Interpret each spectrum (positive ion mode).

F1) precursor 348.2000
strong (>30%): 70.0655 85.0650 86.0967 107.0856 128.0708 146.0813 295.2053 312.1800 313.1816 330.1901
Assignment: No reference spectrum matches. Ranked ion formulas (unconfirmed): C16H30NO7+ 0.63; C14H31NNaO7+ 0.25; C20H30NO2S+ 0.11. Top candidate: [M+H]+ of C16H29NO7. Under C16H30NO7+: peaks explained: 330.1901 C16H28NO6+, 312.1800 C16H26NO5+, 146.0813 C6H12NO3+, 128.0708 C6H10NO2+, 107.0856 C8H11+, 86.0967 C5H12N+, 85.0650 C5H9O+, 70.0655 C4H8N+. Mass differences fit H2O to 330.1901, 2 H2O to 312.1800. Retention 148 s.

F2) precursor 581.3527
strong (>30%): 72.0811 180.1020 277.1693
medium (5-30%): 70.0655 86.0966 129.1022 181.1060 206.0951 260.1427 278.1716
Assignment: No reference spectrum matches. No formula scored well. Small ions: 86.0966 C5H12N+, 72.0811 C4H10N+, 70.0655 C4H8N+. Often a marker: 86.0966 (leucine or isoleucine immonium); isomers are possible. Retention 152 s.

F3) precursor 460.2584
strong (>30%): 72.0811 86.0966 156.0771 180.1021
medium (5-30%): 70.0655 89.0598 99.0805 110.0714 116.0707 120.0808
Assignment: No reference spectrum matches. No formula scored well. Small ions: 120.0808 C8H10N+, 116.0707 C5H10NO2+, 89.0598 C4H9O2+, 86.0966 C5H12N+, 72.0811 C4H10N+, 70.0655 C4H8N+. Often a marker: 86.0966 (leucine or isoleucine immonium), 70.0655 (proline immonium); isomers are possible. Retention 154 s.

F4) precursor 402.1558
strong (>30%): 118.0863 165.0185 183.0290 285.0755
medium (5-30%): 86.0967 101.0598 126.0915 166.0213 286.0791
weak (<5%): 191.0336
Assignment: Ion formula probably C21H24NO7+. Retention 161 s.
Fragment ions: 101.0598 C5H9O2+; 165.0185 C8H5O4+; 183.0290 C8H7O5+; 191.0336 C10H7O4+; 285.0755 C16H13O5+

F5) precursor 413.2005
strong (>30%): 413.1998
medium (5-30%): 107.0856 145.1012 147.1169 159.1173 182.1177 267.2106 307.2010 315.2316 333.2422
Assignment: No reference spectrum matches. Ranked ion formulas (unconfirmed): C22H29N4O2S+ 0.12. Mass differences fit SO3 to 333.2422. Small ions: 159.1173 C12H15+, 147.1169 C11H15+, 145.1012 C11H13+, 107.0856 C8H11+. Retention 161 s.

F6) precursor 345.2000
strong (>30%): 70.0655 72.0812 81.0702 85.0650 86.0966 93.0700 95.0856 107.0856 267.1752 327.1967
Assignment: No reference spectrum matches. No formula scored well. Small ions: 107.0856 C8H11+, 95.0856 C7H11+, 93.0700 C7H9+, 86.0966 C5H12N+, 81.0702 C6H9+, 72.0812 C4H10N+, 70.0655 C4H8N+. Often a marker: 86.0966 (leucine or isoleucine immonium), 70.0655 (proline immonium); isomers are possible. Retention 162 s.

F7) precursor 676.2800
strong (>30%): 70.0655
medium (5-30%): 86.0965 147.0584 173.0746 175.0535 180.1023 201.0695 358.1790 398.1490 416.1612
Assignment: Ion formula probably C35H42N5O7S+. Retention 162 s.
Fragment ions: 70.0655 C4H8N+; 86.0965 C5H12N+; 147.0584 C5H11N2OS+; 173.0746 C7H13N2OS+; 180.1023 C10H14NO2+

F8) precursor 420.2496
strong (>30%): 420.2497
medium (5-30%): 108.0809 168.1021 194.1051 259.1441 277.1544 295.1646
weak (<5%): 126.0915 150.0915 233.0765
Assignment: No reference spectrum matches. Ranked ion formulas (unconfirmed): C22H34N3O5+ 0.16. Small ions: 108.0809 C7H10N+. Retention 164 s.

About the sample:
Sample origin: Rattus norvegicus
MS platform: Q Exactive
Run details: material: feces
Title: ONR RatStudy
